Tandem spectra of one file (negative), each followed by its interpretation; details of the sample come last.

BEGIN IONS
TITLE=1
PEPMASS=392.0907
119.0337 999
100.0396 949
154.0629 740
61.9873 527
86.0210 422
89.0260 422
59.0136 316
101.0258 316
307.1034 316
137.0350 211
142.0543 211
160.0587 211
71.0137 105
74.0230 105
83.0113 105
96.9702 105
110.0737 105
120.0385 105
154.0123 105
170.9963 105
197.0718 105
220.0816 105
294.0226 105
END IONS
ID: Formula candidates: C15H17F3N3O4S- (score 0.59, explains 100%). If C15H17F3N3O4S-: peaks explained: 220.0816 C9H15FNO2S-, 100.0396 C4H6NO2-, 86.0210 CH3F3N-, 83.0113 C2H2F3-, 74.0230 C2H4NO2-, 71.0137 C3H3O2-, 59.0136 C2H3O2-. RT = 419 s

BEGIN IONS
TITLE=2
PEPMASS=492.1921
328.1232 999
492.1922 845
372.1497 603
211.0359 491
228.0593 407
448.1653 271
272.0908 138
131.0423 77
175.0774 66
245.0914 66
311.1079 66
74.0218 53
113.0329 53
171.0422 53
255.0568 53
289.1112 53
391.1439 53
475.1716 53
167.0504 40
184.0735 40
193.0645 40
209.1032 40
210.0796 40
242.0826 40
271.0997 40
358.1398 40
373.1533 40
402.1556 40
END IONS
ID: Ion formula probably C18H30N5O11-. RT = 419 s.
Ranked candidates for C18H31N5O11 [M-H]-: CC(=O)NC1C(NC(=O)CC(N)C(=O)NC(C(=O)NCC(=O)O)C(C)O)OC(CO)C(O)C1O (in silico) 0.09 | CC(=O)NC1C(NC(=O)CC(NC(=O)C(N)C(C)O)C(=O)NCC(=O)O)OC(CO)C(O)C1O (in silico) 0.03 | other 0.88
Annotated peaks: 175.0774: C11H11O2- | 211.0359: C8H7N2O5- | 245.0914: C13H13N2O3- | 272.0908: C15H14NO4- | 289.1112: C9H21O10- | 311.1079: C10H19N2O9- loss of C8H11N3O2 | 391.1439: C14H23N4O9- loss of C4H7NO2 | 448.1653: C16H26N5O10- loss of C2H4O | 492.1922: precursor

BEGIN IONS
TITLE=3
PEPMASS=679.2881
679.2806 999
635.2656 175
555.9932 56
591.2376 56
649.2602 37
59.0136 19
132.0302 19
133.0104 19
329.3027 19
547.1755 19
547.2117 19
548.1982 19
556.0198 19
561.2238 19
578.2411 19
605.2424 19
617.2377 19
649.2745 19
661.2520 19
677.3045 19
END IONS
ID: Precursor loses CH2O to 649.2745. By mass alone: 59.0136 C2H3O2-. RT = 420 s

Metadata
Organism or sample type: Homo sapiens
Acquired on: ABI Sciex 6600 TripleTOF
This injection: material: Cultured cells; strain: PLC/PRF/5 (PLC) hepatocellular carcinoma cell line; genotype: circLARP2 knockout; chromatography: HILIC; ACQUITY UPLC BEH Amide (100 x 2.1mm,1.7um)
Data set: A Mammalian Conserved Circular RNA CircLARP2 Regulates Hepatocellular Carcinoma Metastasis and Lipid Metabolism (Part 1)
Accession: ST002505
